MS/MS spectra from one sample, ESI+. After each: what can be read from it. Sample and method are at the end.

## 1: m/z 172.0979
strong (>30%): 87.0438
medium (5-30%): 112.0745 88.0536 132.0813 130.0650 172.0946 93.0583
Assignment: Tentative composition C8H14NO3+. RT = 13.4 min.
Fragment ions: 87.0438 C4H7O2+ (C4H7NO lost); 112.0745 C6H10NO+ (C2H4O2 lost)

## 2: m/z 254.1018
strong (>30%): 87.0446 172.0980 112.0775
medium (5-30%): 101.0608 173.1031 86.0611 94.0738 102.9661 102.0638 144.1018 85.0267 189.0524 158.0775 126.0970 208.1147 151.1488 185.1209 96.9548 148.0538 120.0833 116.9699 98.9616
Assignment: Likely formula C10H17NO5 ([M+Na]+, ion C10H17NNaO5+). Likely class: Carboxylic acids and derivatives. RT = 13.5 min.
Candidates for C10H17NO5 [M+Na]+, with the chance of each: 2-[acetyl(2-acetyloxyethyl)amino]ethyl acetate, CC(=O)OCCN(CCOC(C)=O)C(C)=O (0.51); something else (0.49)
Fragment ions: 86.0611 C4H8NO+; 87.0446 C4H7O2+; 101.0608 C5H9O2+; 112.0775 C6H10NO+; 144.1018 C7H14NO2+; 158.0775 C5H13NNaO3+ (C5H4O2 lost); 172.0980 C8H14NO3+ (C2H3NaO2 lost)

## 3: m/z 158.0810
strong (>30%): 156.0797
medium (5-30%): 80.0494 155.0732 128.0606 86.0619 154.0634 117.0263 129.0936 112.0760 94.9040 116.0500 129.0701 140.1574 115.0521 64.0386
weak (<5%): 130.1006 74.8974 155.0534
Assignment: Tentative composition C7H12NO3+. Much of the strong signal is not assigned to this ion. RT = 13.9 min

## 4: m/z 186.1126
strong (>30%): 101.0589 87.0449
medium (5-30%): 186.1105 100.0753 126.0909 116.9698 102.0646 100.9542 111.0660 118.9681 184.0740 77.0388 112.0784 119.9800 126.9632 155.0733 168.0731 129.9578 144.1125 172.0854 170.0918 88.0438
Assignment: Likely formula C9H15NO3 ([M+H]+, ion C9H16NO3+). RT = 14.0 min.
Fragment ions: 77.0388 C6H5+; 87.0449 C4H7O2+ (C5H9NO lost); 100.0753 C5H10NO+ (C4H6O2 lost); 101.0589 C5H9O2+ (C4H7NO lost); 126.0909 C7H12NO+ (C2H4O2 lost); 186.1105 C9H16NO3+ (precursor)

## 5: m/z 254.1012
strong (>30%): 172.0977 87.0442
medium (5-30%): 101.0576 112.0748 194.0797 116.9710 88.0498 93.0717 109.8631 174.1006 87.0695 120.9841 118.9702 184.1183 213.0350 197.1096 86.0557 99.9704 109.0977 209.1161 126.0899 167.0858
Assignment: Tentatively 2-[acetyl(2-acetyloxyethyl)amino]ethyl acetate, CC(=O)OCCN(CCOC(C)=O)C(C)=O (C10H17NO5, [M+Na]+). RT = 13.0 min.
Candidates for C10H17NO5 [M+Na]+, with the chance of each: 2-[acetyl(2-acetyloxyethyl)amino]ethyl acetate, CC(=O)OCCN(CCOC(C)=O)C(C)=O (0.60); something else (0.40)
Fragment ions: 87.0442 C4H7O2+; 93.0717 C7H9+; 172.0977 C8H14NO3+ (C2H3NaO2 lost); 194.0797 C8H13NNaO3+ (C2H4O2 lost)

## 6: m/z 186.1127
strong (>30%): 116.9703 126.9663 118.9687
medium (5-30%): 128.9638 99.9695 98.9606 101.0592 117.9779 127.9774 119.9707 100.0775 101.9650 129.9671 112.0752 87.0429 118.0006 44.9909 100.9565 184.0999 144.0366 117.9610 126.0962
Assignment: Tentative composition C9H16NO3+. The call may need more than this one scan. Much of the strong signal is not assigned to this ion. RT = 13.2 min

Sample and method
Source given for the study: environmental samples
Instrument: maXis
Preparation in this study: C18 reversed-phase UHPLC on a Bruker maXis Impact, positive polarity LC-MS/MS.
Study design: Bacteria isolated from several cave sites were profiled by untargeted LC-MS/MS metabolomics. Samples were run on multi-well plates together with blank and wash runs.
Setting: cave
Material: bacterial isolate
Project: Cave Bacteria Metabolic Profiling
Tags: Cave Bacteria
